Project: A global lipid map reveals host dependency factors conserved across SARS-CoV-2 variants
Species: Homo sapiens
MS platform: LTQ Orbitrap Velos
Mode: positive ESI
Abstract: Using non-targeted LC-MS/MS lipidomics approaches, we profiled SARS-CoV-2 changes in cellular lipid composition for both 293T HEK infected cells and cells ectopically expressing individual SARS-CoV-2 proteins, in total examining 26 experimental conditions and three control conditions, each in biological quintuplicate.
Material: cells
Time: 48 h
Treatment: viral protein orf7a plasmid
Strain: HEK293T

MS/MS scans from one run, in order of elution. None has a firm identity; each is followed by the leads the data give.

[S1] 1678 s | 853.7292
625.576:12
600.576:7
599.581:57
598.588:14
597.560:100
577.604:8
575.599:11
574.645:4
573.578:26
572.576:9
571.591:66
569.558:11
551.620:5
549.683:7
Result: Likely formula C53H98O6 ([M+Na]+, ion C53H98NaO6+). This scan alone may not settle the call. (p = 0.89).
Peak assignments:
599.581 C41H75O2+
597.560 C39H74NaO2+

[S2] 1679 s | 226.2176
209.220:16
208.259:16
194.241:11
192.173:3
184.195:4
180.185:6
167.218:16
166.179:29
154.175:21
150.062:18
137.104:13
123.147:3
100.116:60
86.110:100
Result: Tentative composition C14H28NO+. Some main peaks are unassigned, so the spectrum may be mixed.

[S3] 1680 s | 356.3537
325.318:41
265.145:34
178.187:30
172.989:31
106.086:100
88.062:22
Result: Tentative composition C22H46NO2+. Some main peaks are unassigned, so the spectrum may be mixed.

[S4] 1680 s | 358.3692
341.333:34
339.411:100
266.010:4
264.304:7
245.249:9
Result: Ion formula C22H48NO2+; adduct and structure open.

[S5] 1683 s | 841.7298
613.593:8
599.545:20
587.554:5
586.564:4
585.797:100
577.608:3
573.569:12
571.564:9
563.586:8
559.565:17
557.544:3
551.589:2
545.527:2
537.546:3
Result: Ion formula C52H98NaO6+; adduct and structure open. This scan alone may not settle the call. Some main peaks are unassigned, so the spectrum may be mixed.

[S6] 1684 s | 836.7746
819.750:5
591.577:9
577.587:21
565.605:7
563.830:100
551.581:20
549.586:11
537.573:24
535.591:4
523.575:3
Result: Tentative composition C52H102NO6+. This scan alone may not settle the call. Some main peaks are unassigned, so the spectrum may be mixed.

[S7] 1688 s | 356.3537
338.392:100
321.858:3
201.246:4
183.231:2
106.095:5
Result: Ion formula C22H46NO2+; adduct and structure open. Some main peaks are unassigned, so the spectrum may be mixed.

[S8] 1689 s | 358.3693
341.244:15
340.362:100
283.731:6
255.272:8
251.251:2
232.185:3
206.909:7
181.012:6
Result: Tentative composition C22H48NO2+.

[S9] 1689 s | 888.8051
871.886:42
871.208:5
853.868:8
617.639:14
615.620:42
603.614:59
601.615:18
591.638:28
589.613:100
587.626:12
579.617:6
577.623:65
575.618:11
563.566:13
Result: Tentative composition C56H106NO6+.

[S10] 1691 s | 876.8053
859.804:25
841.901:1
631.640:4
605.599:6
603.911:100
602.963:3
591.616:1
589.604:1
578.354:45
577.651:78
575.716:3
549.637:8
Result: Tentative composition C55H106NO6+. Some main peaks are unassigned, so the spectrum may be mixed.

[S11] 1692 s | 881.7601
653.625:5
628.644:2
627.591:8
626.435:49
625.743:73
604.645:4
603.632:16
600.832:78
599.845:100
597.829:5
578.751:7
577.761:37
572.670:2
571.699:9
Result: Ion formula C55H102NaO6+; adduct and structure open. This scan alone may not settle the call. Some main peaks are unassigned, so the spectrum may be mixed.

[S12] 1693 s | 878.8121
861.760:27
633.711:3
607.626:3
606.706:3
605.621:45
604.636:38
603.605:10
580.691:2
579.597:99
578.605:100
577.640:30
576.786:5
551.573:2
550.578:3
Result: Ion formula C55H106NO6+; adduct and structure open. The selected precursor is its M+2 isotope peak.

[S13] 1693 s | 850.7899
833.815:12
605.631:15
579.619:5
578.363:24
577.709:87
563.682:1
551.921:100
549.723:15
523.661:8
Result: Tentative composition C53H104NO6+. This scan alone may not settle the call. Some main peaks are unassigned, so the spectrum may be mixed.

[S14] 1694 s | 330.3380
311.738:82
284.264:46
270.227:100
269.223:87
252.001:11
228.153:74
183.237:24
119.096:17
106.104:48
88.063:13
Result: Tentative composition C20H44NO2+. Some main peaks are unassigned, so the spectrum may be mixed.

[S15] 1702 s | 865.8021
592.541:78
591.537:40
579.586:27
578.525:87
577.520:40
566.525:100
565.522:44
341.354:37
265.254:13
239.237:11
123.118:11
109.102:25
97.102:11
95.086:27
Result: Tentative composition C53H105N2O6+. This scan alone may not settle the call. (p = 0.77).
Peak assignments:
591.537 C38H71O4+
579.586 C37H75N2O2+
577.520 C37H69O4+
565.522 C36H69O4+
341.354 C21H45N2O+
265.254 C18H33O+
239.237 C16H31O+
123.118 C9H15+
109.102 C8H13+
97.102 C7H13+
95.086 C7H11+

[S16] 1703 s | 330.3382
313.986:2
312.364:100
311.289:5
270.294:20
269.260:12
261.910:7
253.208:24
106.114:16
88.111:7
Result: Tentative composition C20H44NO2+. Some main peaks are unassigned, so the spectrum may be mixed.

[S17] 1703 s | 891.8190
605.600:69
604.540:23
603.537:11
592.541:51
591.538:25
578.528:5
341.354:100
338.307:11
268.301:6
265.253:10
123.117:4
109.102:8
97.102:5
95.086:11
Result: Small ions: 109.102 C8H13+, 97.102 C7H13+, 95.086 C7H11+. No formula scored well. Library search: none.

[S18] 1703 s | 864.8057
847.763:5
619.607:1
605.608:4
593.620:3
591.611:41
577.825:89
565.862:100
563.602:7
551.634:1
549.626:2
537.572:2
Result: Ion formula C54H106NO6+; adduct and structure open. This scan alone may not settle the call. Some main peaks are unassigned, so the spectrum may be mixed.

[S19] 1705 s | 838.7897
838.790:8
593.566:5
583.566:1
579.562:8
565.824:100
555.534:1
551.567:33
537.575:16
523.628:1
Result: Ion formula C52H104NO6+; adduct and structure open. Some main peaks are unassigned, so the spectrum may be mixed.

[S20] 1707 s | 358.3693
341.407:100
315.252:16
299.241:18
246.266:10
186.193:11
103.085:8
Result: Tentative composition C22H48NO2+.

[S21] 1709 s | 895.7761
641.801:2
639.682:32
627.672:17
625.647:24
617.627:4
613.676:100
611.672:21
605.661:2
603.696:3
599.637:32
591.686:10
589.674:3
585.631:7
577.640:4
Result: Ion formula C56H104NaO6+; adduct and structure open. This scan alone may not settle the call.

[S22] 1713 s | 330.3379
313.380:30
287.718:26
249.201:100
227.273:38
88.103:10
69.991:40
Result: Ion formula C20H44NO2+; adduct and structure open. Some main peaks are unassigned, so the spectrum may be mixed.

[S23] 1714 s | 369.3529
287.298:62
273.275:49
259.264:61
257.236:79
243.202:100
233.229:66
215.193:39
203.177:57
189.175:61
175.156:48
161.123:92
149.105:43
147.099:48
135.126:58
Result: Ion formula C27H45+; adduct and structure open. This scan alone may not settle the call. Some main peaks are unassigned, so the spectrum may be mixed.

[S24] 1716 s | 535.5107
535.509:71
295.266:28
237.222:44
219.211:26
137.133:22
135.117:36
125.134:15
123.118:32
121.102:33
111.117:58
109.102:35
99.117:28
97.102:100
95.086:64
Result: Tentative composition C35H67O3+. (p = 0.58).
Peak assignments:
535.509 C35H67O3+ precursor
237.222 C16H29O+
219.211 C16H27+
137.133 C10H17+
135.117 C10H15+
125.134 C9H17+
123.118 C9H15+
121.102 C9H13+
111.117 C8H15+
109.102 C8H13+
99.117 C7H15+
97.102 C7H13+
95.086 C7H11+

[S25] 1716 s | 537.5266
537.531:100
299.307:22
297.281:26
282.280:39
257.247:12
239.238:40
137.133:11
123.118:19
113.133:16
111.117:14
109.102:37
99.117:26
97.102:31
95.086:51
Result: Small ions: 137.133 C10H17+, 123.118 C9H15+, 113.133 C8H17+, 111.117 C8H15+, 109.102 C8H13+, 99.117 C7H15+, 97.102 C7H13+, 95.086 C7H11+. No formula scored well. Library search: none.

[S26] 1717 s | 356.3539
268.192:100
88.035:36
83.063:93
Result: Ion formula C22H46NO2+; adduct and structure open.

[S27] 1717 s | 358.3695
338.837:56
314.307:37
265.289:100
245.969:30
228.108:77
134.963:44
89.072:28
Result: Ion formula C22H48NO2+; adduct and structure open.

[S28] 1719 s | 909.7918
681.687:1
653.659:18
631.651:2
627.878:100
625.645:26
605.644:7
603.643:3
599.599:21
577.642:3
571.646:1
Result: Ion formula C57H106NaO6+; adduct and structure open. This scan alone may not settle the call.

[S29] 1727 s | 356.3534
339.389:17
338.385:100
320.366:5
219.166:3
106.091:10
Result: Tentative composition C22H46NO2+. Some main peaks are unassigned, so the spectrum may be mixed.
